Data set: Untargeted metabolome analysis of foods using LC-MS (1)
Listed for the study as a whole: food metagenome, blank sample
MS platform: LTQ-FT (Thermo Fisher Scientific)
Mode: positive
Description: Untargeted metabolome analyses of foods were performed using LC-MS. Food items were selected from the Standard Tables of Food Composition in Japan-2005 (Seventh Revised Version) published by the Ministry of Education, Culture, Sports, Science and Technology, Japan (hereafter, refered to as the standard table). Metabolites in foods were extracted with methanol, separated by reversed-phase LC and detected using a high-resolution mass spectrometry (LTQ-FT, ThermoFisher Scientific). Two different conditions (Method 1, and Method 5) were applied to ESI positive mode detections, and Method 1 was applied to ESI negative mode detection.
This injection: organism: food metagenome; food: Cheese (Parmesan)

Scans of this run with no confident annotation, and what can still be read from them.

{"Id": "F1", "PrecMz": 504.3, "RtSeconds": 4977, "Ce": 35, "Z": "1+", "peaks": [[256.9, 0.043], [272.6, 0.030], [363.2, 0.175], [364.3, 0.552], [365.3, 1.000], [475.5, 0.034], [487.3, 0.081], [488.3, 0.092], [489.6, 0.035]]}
Tentative composition C25H47NO7P+. The call may need more than this one scan.

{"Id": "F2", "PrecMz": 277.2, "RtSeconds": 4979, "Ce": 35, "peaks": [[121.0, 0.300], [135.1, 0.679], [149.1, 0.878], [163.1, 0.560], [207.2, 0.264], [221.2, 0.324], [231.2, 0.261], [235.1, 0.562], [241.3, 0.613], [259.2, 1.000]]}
Tentative composition C18H29O2+. The call may need more than this one scan.

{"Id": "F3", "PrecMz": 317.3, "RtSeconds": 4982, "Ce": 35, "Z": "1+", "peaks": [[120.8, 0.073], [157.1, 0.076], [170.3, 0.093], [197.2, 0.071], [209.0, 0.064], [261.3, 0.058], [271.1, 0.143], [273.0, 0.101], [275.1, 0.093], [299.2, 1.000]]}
Tentative composition C18H37O4+. The call may need more than this one scan.

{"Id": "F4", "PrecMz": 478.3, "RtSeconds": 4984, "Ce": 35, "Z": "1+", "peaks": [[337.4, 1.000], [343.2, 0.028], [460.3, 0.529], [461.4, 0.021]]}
Tentative composition C23H45NO7P+. The call may need more than this one scan.

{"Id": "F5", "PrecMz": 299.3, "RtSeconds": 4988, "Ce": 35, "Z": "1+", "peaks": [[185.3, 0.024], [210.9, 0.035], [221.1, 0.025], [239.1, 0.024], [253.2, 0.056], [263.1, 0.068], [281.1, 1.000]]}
Tentative composition C18H35O3+. The call may need more than this one scan.

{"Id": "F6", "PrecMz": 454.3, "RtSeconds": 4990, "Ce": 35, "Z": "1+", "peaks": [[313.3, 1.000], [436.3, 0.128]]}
Tentative composition C21H45NO7P+. A better scan would help confirm this.

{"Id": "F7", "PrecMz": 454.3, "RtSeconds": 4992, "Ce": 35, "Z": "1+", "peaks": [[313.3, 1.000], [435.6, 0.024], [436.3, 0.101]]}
Tentative composition C21H45NO7P+. A better scan would help confirm this. (p = 0.88)

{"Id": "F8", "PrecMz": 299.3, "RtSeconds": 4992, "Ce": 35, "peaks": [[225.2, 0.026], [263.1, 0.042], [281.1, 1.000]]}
Tentative composition C18H35O3+. The call may need more than this one scan.

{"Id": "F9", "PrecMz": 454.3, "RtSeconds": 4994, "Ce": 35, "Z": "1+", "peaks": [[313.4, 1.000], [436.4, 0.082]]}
Tentative composition C21H45NO7P+. A better scan would help confirm this.

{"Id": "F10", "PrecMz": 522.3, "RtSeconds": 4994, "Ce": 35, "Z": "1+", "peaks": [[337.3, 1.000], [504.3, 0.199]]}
Tentative composition C22H46NNaO9P+. Another ion of the same compound would help confirm this. (p = 0.63)

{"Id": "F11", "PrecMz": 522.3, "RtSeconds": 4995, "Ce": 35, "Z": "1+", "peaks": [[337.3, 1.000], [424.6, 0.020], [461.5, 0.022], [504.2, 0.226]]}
Tentative composition C22H46NNaO9P+. Another ion of the same compound would help confirm this. (p = 0.78)

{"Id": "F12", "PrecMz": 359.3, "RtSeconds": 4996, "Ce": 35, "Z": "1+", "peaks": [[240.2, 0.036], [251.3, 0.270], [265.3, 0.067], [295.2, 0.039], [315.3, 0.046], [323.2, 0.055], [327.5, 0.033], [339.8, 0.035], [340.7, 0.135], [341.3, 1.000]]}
Tentative composition C23H35O3+. The call may need more than this one scan.

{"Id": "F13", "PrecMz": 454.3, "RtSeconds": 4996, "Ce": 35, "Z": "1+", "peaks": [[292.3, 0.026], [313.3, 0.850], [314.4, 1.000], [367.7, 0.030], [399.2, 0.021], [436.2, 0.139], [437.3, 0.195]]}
Tentative composition C21H45NO7P+. A better scan would help confirm this.

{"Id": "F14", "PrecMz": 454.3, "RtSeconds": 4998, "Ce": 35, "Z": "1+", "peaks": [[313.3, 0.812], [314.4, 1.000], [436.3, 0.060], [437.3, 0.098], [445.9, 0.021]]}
Tentative composition C21H45NO7P+. A better scan would help confirm this.

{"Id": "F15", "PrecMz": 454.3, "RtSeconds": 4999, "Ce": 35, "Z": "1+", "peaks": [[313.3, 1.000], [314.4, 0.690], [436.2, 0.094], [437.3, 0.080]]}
Tentative composition C21H45NO7P+. A better scan would help confirm this. (p = 0.88)

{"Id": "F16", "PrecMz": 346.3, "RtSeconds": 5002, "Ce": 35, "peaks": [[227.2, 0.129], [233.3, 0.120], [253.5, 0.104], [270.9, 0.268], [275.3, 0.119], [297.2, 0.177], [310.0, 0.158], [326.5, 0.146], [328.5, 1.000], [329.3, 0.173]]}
Tentative composition C18H36NO5+. The call may need more than this one scan.

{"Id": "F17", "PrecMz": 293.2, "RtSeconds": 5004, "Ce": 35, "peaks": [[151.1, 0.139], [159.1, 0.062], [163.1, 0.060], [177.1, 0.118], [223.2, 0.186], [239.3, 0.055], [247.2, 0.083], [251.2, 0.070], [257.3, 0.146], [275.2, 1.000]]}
Tentative composition C18H29O3+. The call may need more than this one scan. (p = 0.72)

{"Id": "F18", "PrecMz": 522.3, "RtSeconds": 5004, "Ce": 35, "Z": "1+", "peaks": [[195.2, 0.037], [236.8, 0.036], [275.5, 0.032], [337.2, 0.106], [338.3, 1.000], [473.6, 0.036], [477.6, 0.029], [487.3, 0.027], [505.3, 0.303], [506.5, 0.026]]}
Tentative composition C22H46NNaO9P+. Another ion of the same compound would help confirm this.

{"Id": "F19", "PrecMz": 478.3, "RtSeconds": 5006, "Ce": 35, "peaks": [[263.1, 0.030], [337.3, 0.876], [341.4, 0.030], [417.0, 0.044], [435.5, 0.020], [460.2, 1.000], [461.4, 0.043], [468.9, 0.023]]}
Tentative composition C23H45NO7P+. The call may need more than this one scan.

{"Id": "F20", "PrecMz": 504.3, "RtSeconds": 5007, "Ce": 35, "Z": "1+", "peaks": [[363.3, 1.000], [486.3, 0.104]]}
Tentative composition C25H47NO7P+. The call may need more than this one scan.

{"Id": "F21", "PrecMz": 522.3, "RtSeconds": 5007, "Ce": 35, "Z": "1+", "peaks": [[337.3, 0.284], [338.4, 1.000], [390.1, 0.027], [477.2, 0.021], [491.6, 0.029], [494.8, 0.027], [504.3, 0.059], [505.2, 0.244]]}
Tentative composition C24H45NO9P+. The call may need more than this one scan.

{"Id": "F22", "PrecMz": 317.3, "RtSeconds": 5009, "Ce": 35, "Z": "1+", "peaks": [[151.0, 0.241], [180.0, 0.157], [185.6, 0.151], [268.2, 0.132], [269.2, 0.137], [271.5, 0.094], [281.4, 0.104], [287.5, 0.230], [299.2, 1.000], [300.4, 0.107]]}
Tentative composition C18H37O4+. The call may need more than this one scan.

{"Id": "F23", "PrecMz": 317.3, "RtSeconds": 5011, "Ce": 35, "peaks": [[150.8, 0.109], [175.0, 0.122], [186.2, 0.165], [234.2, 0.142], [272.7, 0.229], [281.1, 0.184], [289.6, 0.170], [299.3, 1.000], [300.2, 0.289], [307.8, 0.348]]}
Tentative composition C18H37O4+. The call may need more than this one scan.

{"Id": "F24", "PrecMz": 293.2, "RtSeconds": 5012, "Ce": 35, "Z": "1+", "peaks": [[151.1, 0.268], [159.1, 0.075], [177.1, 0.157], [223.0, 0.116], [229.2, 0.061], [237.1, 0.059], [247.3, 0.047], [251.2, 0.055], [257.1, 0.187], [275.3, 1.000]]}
Tentative composition C18H29O3+. The call may need more than this one scan.

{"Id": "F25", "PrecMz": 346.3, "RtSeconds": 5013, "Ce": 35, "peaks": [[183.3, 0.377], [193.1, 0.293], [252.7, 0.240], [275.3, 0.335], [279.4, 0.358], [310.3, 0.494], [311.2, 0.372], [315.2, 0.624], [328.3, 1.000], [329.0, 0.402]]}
Tentative composition C18H36NO5+. The call may need more than this one scan.

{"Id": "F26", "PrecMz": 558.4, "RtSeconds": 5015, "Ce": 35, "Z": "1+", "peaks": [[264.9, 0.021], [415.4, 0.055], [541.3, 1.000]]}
Tentative composition C27H60NO10+. The call may need more than this one scan.

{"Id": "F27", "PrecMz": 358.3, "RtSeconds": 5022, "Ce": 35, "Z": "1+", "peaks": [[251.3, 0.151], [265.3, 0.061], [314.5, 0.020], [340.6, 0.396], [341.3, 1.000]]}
Tentative composition C20H40NO4+. A better scan would help confirm this.

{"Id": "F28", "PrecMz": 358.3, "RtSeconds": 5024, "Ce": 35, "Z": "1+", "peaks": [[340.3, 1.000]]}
Tentative composition C20H40NO4+. A better scan would help confirm this.

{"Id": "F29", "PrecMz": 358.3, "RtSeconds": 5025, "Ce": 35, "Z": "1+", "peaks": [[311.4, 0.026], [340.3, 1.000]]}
Tentative composition C20H40NO4+. A better scan would help confirm this.

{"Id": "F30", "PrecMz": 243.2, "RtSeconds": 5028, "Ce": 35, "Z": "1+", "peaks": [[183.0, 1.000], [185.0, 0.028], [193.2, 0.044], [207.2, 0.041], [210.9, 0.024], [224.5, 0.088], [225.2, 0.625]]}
Tentative composition C14H27O3+. The call may need more than this one scan.
